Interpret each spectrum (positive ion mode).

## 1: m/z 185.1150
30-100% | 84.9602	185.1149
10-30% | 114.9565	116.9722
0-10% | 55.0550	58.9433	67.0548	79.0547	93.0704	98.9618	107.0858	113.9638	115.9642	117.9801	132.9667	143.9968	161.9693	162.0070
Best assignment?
Reads as inorganic or metal-containing ion. This scan alone may not settle the call. (p = 0.78). Observed at 3.5 min.

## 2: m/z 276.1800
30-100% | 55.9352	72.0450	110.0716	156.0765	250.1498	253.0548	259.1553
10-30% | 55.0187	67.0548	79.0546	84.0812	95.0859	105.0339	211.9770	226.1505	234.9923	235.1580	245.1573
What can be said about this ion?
Likely formula C13H25NO5 ([M+H]+, ion C13H26NO5+). This scan alone may not settle the call. (p = 0.89). Observed at 3.6 min.
Assigned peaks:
m/z 259.1553 C13H23O5+ loss of NH3
m/z 105.0339 C7H5O+
m/z 95.0859 C7H11+
m/z 84.0812 C5H10N+
m/z 79.0546 C6H7+
m/z 72.0450 C3H6NO+
m/z 67.0548 C5H7+
m/z 55.0187 C3H3O+

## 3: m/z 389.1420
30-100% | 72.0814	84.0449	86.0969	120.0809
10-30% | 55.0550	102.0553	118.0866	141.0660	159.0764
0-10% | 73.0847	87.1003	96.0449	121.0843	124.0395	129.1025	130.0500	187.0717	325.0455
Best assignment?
Low-mass fragments fit 130.0500 C5H8NO3+, 120.0809 C8H10N+, 118.0866 C5H12NO2+, 102.0553 C4H8NO2+, 86.0969 C5H12N+, 84.0449 C4H6NO+, 72.0814 C4H10N+, 55.0550 C4H7+. Commonly read as 120.0809 (phenylalanine immonium), 86.0969 (leucine or isoleucine immonium), 84.0449 (glutamate or glutamine fragment), though other structures fit. Formula: undetermined. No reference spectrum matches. Observed at 3.6 min.

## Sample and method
Sample origin: Papio
MS platform: Q Exactive
Preparation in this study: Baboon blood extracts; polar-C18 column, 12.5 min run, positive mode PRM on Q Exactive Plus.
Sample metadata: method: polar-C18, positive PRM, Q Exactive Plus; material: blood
Project: Massive UTEP BB Pos PRM 04192019
MassIVE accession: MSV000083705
